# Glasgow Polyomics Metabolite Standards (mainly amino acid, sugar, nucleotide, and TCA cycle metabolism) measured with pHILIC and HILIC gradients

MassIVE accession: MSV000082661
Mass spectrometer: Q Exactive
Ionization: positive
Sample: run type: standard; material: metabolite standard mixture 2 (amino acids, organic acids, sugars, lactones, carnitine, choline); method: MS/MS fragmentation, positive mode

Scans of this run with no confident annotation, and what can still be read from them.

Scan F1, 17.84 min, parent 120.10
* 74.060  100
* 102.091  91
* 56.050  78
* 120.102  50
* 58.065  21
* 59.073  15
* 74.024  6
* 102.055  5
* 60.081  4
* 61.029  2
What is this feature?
Fragments with one fitting formula: 102.091 C5H12NO+, 74.060 C3H8NO+.

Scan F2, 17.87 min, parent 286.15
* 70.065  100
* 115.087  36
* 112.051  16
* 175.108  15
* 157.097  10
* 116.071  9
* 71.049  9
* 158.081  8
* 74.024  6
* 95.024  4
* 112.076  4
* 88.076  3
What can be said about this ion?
Fragments with one fitting formula: 157.097 C7H13N2O2+, 115.087 C5H11N2O+, 112.051 C4H6N3O+, 74.024 C2H4NO2+, 71.049 C4H7O+, 70.065 C4H8N+. Often a marker: 70.065 (proline immonium); isomers are possible.

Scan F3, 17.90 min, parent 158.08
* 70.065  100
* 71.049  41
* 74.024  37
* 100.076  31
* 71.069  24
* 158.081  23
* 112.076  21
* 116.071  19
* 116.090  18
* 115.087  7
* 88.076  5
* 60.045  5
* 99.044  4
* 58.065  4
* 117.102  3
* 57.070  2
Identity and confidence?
Fragments with one fitting formula: 116.071 C5H10NO2+, 112.076 C6H10NO+, 100.076 C5H10NO+, 88.076 C4H10NO+, 74.024 C2H4NO2+, 71.049 C4H7O+, 70.065 C4H8N+, 60.045 C2H6NO+. Often a marker: 70.065 (proline immonium); isomers are possible.

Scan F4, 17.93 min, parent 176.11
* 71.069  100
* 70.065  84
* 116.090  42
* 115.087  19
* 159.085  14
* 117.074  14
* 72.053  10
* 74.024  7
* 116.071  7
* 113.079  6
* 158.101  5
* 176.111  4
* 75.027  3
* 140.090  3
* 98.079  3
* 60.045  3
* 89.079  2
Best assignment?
Fragments with one fitting formula: 70.065 C4H8N+. Often a marker: 70.065 (proline immonium); isomers are possible.

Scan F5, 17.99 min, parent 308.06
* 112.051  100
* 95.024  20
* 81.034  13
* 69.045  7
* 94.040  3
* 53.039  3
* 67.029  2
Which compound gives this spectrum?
Fragments with one fitting formula: 112.051 C4H6N3O+, 95.024 C4H3N2O+, 81.034 C5H5O+, 69.045 C3H5N2+.

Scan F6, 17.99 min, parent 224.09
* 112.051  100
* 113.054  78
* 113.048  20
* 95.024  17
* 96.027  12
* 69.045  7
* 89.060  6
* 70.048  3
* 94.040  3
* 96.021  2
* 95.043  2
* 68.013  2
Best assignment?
Fragments with one fitting formula: 89.060 C4H9O2+, 69.045 C3H5N2+.

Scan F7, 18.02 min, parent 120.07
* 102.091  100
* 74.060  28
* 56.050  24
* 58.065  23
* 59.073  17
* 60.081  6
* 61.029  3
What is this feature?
Fragments with one fitting formula: 60.081 C3H10N+, 58.065 C3H8N+.

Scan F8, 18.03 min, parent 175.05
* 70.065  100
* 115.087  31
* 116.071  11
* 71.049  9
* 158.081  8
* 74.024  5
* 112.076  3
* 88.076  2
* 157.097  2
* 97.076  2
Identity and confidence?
Fragments with one fitting formula: 71.049 C4H7O+.

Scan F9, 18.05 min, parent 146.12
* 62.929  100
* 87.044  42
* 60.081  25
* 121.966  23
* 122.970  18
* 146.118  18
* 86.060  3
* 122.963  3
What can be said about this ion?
Unassigned.

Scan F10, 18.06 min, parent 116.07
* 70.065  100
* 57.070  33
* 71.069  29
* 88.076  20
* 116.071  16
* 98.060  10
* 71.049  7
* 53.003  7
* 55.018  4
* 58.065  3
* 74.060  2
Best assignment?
Fragments with one fitting formula: 98.060 C5H8NO+, 88.076 C4H10NO+, 71.049 C4H7O+, 70.065 C4H8N+, 57.070 C4H9+. Often a marker: 70.065 (proline immonium); isomers are possible.

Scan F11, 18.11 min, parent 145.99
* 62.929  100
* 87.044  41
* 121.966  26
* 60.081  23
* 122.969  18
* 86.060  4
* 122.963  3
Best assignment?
Likely inorganic or metal-containing ion. Estimated probability 0.80.

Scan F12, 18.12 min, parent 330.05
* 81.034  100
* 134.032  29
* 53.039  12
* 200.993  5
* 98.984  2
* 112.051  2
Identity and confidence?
Fragments with one fitting formula: 81.034 C5H5O+, 53.039 C4H5+.

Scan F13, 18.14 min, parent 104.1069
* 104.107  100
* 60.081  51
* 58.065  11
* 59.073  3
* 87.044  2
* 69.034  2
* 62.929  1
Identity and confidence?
Fragments with one fitting formula: 60.081 C3H10N+, 58.065 C3H8N+.

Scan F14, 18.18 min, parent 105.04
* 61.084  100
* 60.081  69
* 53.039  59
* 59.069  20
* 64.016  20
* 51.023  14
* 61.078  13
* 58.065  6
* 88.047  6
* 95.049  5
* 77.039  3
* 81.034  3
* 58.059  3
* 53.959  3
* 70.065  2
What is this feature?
Unassigned.

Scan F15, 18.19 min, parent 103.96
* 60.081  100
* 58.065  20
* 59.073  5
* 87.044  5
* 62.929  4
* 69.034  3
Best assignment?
No confident match or formula.

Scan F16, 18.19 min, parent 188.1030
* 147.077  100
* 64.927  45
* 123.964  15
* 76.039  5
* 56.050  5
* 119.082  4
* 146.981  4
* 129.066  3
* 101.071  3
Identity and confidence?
Fragments with one fitting formula: 147.077 C5H11N2O3+, 76.039 C2H6NO2+.

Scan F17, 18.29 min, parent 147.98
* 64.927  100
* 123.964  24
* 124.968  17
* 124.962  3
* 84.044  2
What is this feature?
Likely inorganic or metal-containing ion. Estimated probability 0.80.

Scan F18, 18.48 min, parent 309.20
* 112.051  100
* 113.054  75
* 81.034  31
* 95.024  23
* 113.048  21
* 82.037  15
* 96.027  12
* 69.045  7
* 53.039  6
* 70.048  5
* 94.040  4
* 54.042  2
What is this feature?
Fragments with one fitting formula: 112.051 C4H6N3O+, 95.024 C4H3N2O+, 81.034 C5H5O+, 69.045 C3H5N2+, 53.039 C4H5+.

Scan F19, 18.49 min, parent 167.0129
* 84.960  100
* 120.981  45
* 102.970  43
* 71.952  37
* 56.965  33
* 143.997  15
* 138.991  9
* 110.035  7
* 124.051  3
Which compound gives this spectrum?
Reads as calcium adduct ion (CaC5H7N2O2+). Estimated probability 0.75.

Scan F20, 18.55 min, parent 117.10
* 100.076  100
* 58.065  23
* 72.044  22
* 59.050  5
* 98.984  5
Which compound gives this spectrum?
No annotation.

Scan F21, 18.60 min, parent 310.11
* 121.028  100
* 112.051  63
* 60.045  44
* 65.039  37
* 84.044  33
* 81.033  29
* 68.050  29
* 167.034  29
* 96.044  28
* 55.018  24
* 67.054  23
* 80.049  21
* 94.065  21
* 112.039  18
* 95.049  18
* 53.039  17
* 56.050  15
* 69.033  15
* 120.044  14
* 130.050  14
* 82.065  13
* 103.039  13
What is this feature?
Fragments with one fitting formula: 130.050 C5H8NO3+, 112.039 C5H6NO2+, 103.039 C4H7O3+, 96.044 C5H6NO+, 95.049 C6H7O+, 94.065 C6H8N+, 84.044 C4H6NO+, 82.065 C5H8N+, 81.033 C5H5O+, 80.049 C5H6N+, 69.033 C4H5O+, 68.050 C4H6N+, 67.054 C5H7+, 65.039 C5H5+, 60.045 C2H6NO+, 56.050 C3H6N+, 55.018 C3H3O+, 53.039 C4H5+. Often a marker: 84.044 (glutamate or glutamine fragment); isomers are possible.

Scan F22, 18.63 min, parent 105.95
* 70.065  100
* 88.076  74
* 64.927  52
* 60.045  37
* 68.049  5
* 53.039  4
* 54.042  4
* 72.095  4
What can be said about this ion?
Unknown.
